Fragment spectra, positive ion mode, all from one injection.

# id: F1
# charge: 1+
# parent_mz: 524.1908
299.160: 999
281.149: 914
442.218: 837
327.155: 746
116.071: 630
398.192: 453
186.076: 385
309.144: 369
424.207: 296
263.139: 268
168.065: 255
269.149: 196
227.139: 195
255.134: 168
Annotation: By mass alone: 168.065 C8H10NO3+, 116.071 C5H10NO2+. No confident formula. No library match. Observed at 3.7 min.

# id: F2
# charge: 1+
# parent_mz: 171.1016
100.113: 999
97.102: 920 = C7H13+ (loss of C2H2O3)
142.147: 728
83.086: 512 = C6H11+ (loss of C3H4O3)
125.096: 366 = C8H13O+ (loss of CH2O2)
107.086: 215 = C8H11+ (loss of CH2O2 + H2O)
113.108: 206
79.055: 200 = C6H7+ (loss of C3H8O3)
89.071: 187
81.071: 178 = C6H9+ (loss of C3H6O3)
111.081: 157 = C7H11O+ (loss of C2H4O2)
93.070: 127 = C7H9+ (loss of C2H6O3)
148.018: 88
130.008: 85
Annotation: Ion formula C9H15O3+; adduct and structure open. Estimated probability 1.00. Observed at 3.9 min.
Possible structures (probability): 0.21 Azelaic acid, O=C(O)CCCCCCCC(=O)O as [M+H-H2O]+ | 0.06 oxecane-2,10-dione, O=C1CCCCCCCC(=O)O1 as [M+H]+ | 0.73 not listed

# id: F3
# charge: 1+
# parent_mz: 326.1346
262.119: 999 = C13H16N3O3+ (loss of CH2O2 + H2O)
194.056: 959 = C8H8N3O3+
326.133: 156 = C14H20N3O6+ precursor
308.123: 145
280.129: 138
262.045: 114
195.040: 82 = C8H7N2O4+
206.056: 63 = C9H8N3O3+
261.043: 46
166.061: 38
116.071: 30
285.060: 27
149.034: 19
167.045: 16
Annotation: Ion C14H20N3O6+, likely [M+H]+ of C14H19N3O6; structure open. Estimated probability 0.87. Observed at 4.0 min.

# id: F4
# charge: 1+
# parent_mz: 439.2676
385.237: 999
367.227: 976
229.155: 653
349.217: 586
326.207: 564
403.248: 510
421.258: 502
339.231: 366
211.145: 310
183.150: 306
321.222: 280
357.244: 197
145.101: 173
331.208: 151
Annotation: Losses from the precursor: H2O to 421.258, 2 H2O to 403.248, 3 H2O to 385.237. By mass alone: 145.101 C11H13+. Ranked ion formulas (unconfirmed): C23H36N4NaO3+ (75% of fragment height). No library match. Observed at 4.0 min.

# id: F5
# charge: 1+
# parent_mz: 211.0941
211.094: 999 = C9H16NaO4+ precursor
193.123: 301
81.034: 253 = C5H5O+
128.951: 224
149.060: 204
147.117: 185
95.050: 171 = C6H7O+
157.101: 169
175.112: 152
151.112: 146
83.086: 144 = C6H11+
91.055: 124 = C7H7+
119.085: 123 = C9H11+ (loss of H5NaO4)
97.065: 117 = C6H9O+
Annotation: Ion formula C9H16NaO4+; adduct and structure open. Likely class: Fatty Acyls. Another ion of the same compound would help confirm this. Estimated probability 0.98. Observed at 4.0 min.

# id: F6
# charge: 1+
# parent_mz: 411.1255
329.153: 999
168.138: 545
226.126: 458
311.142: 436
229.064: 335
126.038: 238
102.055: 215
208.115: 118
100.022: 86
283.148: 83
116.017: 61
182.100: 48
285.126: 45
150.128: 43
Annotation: By mass alone: 168.138 C10H18NO+, 102.055 C4H8NO2+. No confident formula. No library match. Observed at 4.2 min.

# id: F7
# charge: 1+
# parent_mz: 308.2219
308.222: 999 = C18H30NO3+ precursor
290.211: 293 = C18H28NO2+ (loss of H2O)
262.155: 112
183.113: 38
193.097: 34
211.108: 28
262.216: 18
290.149: 16
165.103: 12
137.107: 6
136.076: 6
157.095: 5
285.118: 5
Annotation: [M+H]+ of C18H29NO3; best candidate, uncertain: O=C(O)CC1(CN2CC3(CCCCC3)CC2=O)CCCCC1. Estimated probability 0.57. Observed at 4.2 min.
Possible structures for C18H29NO3 [M+H]+ (probability): 0.57 O=C(O)CC1(CN2CC3(CCCCC3)CC2=O)CCCCC1 | 0.43 not listed

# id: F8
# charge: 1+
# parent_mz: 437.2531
401.232: 999 = C24H33O5+ (loss of 2 H2O)
419.243: 781 = C24H35O6+ (loss of H2O)
383.221: 778 = C24H31O4+ (loss of 3 H2O)
365.210: 632
337.217: 395 = C23H29O2+
355.226: 283
95.086: 248 = C7H11+
347.203: 217
437.259: 200 = C24H37O7+ precursor
101.061: 196 = C5H9O2+
243.139: 190 = C16H19O2+
229.159: 166 = C16H21O+
81.071: 165 = C6H9+
145.102: 165 = C11H13+
Annotation: Ion C24H37O7+, likely [M+H]+ of C24H36O7; structure open. Estimated probability 0.89. Observed at 4.4 min.

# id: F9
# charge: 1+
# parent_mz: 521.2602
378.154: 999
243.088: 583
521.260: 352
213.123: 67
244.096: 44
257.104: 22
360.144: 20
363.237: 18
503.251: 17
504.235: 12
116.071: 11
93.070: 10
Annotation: Ranked ion formulas (unconfirmed): C25H37N4O8+ (92% of fragment height). Top candidate: [M+H]+ of C25H36N4O8. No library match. Observed at 4.5 min.

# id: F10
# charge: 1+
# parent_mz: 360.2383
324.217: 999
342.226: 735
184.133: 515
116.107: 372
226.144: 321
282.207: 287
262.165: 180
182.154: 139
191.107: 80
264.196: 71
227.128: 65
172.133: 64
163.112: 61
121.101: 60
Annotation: Losses from the precursor: 2 H2O to 324.217. By mass alone: 172.133 C9H18NO2+, 116.107 C6H14NO+. No confident formula. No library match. Observed at 4.6 min.

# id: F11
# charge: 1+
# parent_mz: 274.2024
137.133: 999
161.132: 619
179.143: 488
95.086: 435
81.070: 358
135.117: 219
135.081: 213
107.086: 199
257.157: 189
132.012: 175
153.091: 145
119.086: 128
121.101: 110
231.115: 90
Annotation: By mass alone: 137.133 C10H17+, 95.086 C7H11+, 81.070 C6H9+. No confident formula. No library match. Observed at 4.6 min.

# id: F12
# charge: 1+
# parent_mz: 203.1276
125.096: 999 = C8H13O+ (loss of C2H6O3)
97.102: 803 = C7H13+
203.128: 346 = C10H19O4+ precursor
107.086: 312 = C8H11+ (loss of C2H8O4)
135.081: 239 = C9H11O+ (loss of CH8O3)
83.086: 186 = C6H11+
153.091: 179 = C9H13O2+ (loss of CH6O2)
79.055: 87 = C6H7+
93.071: 68 = C7H9+
157.122: 68 = C9H17O2+ (loss of CH2O2)
139.052: 63
81.071: 58 = C6H9+
171.102: 52 = C9H15O3+ (loss of CH4O)
148.057: 45
Annotation: [M+H]+ of C10H18O4; best candidate, uncertain: COC(=O)CCCCCCCC(=O)O. Estimated probability 0.66. Observed at 4.7 min.
Possible structures for C10H18O4 [M+H]+ (probability): 0.66 COC(=O)CCCCCCCC(=O)O | 0.09 Sebacic acid, O=C(O)CCCCCCCCC(=O)O | 0.25 not listed

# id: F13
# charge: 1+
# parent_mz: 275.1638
275.164: 999 = C17H23O3+ precursor
229.159: 265 = C16H21O+ (loss of CH2O2)
171.116: 145 = C13H15+
232.123: 114
211.149: 102 = C16H19+ (loss of CH2O2 + H2O)
223.117: 100
95.086: 96 = C7H11+
159.117: 78 = C12H15+
147.117: 71
169.101: 70 = C13H13+
257.190: 69
107.086: 69 = C8H11+
131.086: 67 = C10H11+
105.070: 67 = C8H9+
Annotation: Ion C17H23O3+, likely [M+H]+ of C17H22O3; structure open. Estimated probability 0.87. Observed at 4.8 min.
Possible structures for C17H22O3 [M+H]+ (probability): 0.18 CC12CCCC3(OC1=O)C2CC=C1CC(=O)CCC13C | 0.07 CC1(C(=O)O)CCCC2(C)C3=CC(=O)CCC3=CCC12 | 0.06 CC12CCC(=O)C=C1CCC1C2=CCCC1(C)C(=O)O | 0.05 CC1C(=O)CCC2(C)C1=CCC1(C(=O)O)CCCC=C21 | 0.64 not listed

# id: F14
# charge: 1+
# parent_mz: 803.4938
277.216: 999 = C18H29O2+
355.264: 517 = C24H35O2+
341.248: 512 = C23H33O2+
295.227: 504 = C18H31O3+
359.259: 347 = C23H35O3+
151.112: 299 = C10H15O+
161.133: 271 = C12H17+
179.143: 240 = C12H19O+
373.274: 214 = C24H37O3+
99.081: 176 = C6H11O+
81.071: 168 = C6H9+
163.112: 145 = C11H15O+
133.101: 144
159.117: 134 = C12H15+
Annotation: Tentative composition C45H71O12+. Estimated probability 0.56. Observed at 5.0 min.

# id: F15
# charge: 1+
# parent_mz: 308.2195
308.220: 999 = C16H31NNaO3+ precursor
194.115: 227 = C9H17NNaO2+
208.131: 202 = C10H19NNaO2+
217.117: 46
226.121: 44
235.126: 36
290.213: 33
291.196: 27
215.120: 24
224.125: 22 = C10H19NNaO3+ (loss of C6H12)
220.907: 21
244.131: 18
290.182: 16
81.070: 14 = C6H9+
Annotation: Ion C16H31NNaO3+, likely [M+Na]+ of C16H31NO3; structure open. Estimated probability 0.75. Observed at 5.0 min.

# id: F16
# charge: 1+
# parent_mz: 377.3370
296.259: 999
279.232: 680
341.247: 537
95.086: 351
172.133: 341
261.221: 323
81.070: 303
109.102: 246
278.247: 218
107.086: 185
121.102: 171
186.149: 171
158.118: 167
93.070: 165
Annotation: By mass alone: 172.133 C9H18NO2+, 158.118 C8H16NO2+, 109.102 C8H13+, 107.086 C8H11+, 95.086 C7H11+, 93.070 C7H9+, 81.070 C6H9+. No confident formula. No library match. Observed at 5.0 min.

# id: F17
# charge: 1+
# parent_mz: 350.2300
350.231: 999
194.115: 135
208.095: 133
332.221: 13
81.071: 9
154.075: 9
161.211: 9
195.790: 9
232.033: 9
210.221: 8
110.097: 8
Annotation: By mass alone: 110.097 C7H12N+. Ranked ion formulas (unconfirmed): C18H33NNaO4+ (69% of fragment height). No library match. Observed at 5.3 min.

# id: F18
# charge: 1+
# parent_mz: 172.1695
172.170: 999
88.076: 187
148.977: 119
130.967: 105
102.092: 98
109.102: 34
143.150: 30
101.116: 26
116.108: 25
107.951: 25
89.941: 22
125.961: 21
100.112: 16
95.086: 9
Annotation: Ion C10H22NO+, likely [M+H]+ of C10H21NO; structure open. Observed at 5.3 min.

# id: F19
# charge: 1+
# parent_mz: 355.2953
293.211: 999
275.201: 629
292.228: 589 = C18H30NO2+ (loss of C2H9NO)
310.238: 585 = C18H32NO3+ (loss of C2H7N)
247.205: 310
337.253: 235
159.116: 219 = C12H15+
163.112: 211 = C11H15O+
81.071: 208 = C6H9+
133.101: 203
145.101: 193 = C11H13+
95.086: 183 = C7H11+
135.117: 175
105.070: 150 = C8H9+
Annotation: Tentative composition C20H39N2O3+. Another ion of the same compound would help confirm this. Estimated probability 0.64. Observed at 5.8 min.

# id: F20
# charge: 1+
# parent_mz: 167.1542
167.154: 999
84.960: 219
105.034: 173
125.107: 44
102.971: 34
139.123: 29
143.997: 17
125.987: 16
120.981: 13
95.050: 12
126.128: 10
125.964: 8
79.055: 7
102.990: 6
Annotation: Tentative composition C10H19N2+. This spectrum alone may not be enough to confirm it. Observed at 5.8 min.

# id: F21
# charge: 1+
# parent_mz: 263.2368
263.237: 999 = C18H31O+ precursor
245.227: 623 = C18H29+ (loss of H2O)
95.086: 522 = C7H11+
81.071: 452 = C6H9+
109.102: 329 = C8H13+
133.102: 170
147.117: 162
119.086: 161 = C9H11+
123.117: 142 = C9H15+
93.070: 135 = C7H9+
161.133: 129 = C12H17+
135.117: 117
121.102: 116
107.086: 102 = C8H11+
Annotation: A weak lead: FA 18:2, C18H32O2, [M+H-H2O]+. Estimated probability 0.68. Observed at 6.0 min.

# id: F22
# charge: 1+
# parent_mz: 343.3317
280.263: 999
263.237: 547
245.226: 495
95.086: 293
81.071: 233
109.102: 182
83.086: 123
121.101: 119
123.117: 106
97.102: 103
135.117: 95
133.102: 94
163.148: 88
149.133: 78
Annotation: By mass alone: 123.117 C9H15+, 109.102 C8H13+, 97.102 C7H13+, 95.086 C7H11+. Ranked ion formulas (unconfirmed): C20H43N2O2+ (68% of fragment height). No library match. Observed at 6.0 min.

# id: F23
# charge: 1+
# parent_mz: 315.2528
279.232: 999 = C18H31O2+ (loss of 2 H2O)
127.112: 458 = C8H15O+
109.102: 346 = C8H13+
135.117: 330
95.086: 297 = C7H11+
97.102: 262 = C7H13+
81.071: 262 = C6H9+
125.097: 194 = C8H13O+
187.133: 180 = C10H19O3+
123.117: 176 = C9H15+
189.113: 156 = C9H17O4+
93.070: 146 = C7H9+
261.221: 144 = C18H29O+ (loss of 3 H2O)
107.086: 142 = C8H11+
Annotation: A weak lead: FA 18:1;O2, C18H34O4, [M+H]+. Estimated probability 0.57. Observed at 6.1 min.

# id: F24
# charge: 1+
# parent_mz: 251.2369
251.237: 999 = C17H31O+ precursor
169.159: 723 = C11H21O+ (loss of C6H10)
95.086: 693 = C7H11+
81.071: 489 = C6H9+
109.102: 304 = C8H13+
121.101: 172
93.071: 119 = C7H9+
83.086: 111 = C6H11+
135.117: 86
153.127: 78 = C10H17O+ (loss of C7H14)
141.128: 74 = C9H17O+
123.117: 73 = C9H15+
79.055: 73 = C6H7+
151.148: 70 = C11H19+
Annotation: Ion C17H31O+, likely [M+H]+ of C17H30O; structure open. Estimated probability 0.82. Observed at 6.7 min.
Possible structures for C17H30O [M+H]+ (probability): 0.11 CCCCCCCCC(=O)C=CC1CCCCC1 (in silico) | 0.89 not listed

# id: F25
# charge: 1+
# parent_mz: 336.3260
319.300: 999 = C22H39O+ (loss of NH3)
95.086: 823 = C7H11+
81.071: 665 = C6H9+
301.289: 517 = C22H37+ (loss of H2O + NH3)
109.102: 495 = C8H13+
83.086: 472 = C6H11+
97.102: 463 = C7H13+
336.326: 429 = C22H42NO+ precursor
123.117: 322 = C9H15+
121.102: 286
135.117: 230
133.102: 201
93.071: 197 = C7H9+
137.133: 167 = C10H17+
Annotation: A weak lead: FA 22:2 amide, C22H41NO, [M+H]+. Estimated probability 0.84. Observed at 7.9 min.

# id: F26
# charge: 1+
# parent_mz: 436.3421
149.023: 999 = C8H5O3+
167.034: 139 = C8H7O4+
395.305: 138
103.883: 24
115.151: 24
Annotation: Ion C26H46NO4+, likely [M+NH4]+ of C26H42O4; structure open. Likely class: Benzene and substituted derivatives. Estimated probability 0.89. Observed at 8.4 min.
Possible structures for C26H42O4 [M+NH4]+ (probability): 0.26 Diisononyl phthalate, CC(C)CCCCCCOC(=O)c1ccccc1C(=O)OCCCCCCC(C)C | 0.06 Octyl decyl phthalate, CCCCCCCCCCOC(=O)c1ccccc1C(=O)OCCCCCCCC | 0.06 Di(2,6-dimethyl-4-heptyl) phthalate, CC(C)CC(CC(C)C)OC(=O)c1ccccc1C(=O)OC(CC(C)C)CC(C)C | 0.62 not listed

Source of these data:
Sample origin: Mus musculus
Acquired on: Q Exactive
Preparation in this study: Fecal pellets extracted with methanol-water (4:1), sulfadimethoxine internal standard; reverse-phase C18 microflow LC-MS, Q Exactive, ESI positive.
Extract: methanol-water (4:1)
Method: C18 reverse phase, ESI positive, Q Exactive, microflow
Material: feces
Study: 09182020 Mouse diet study microflow
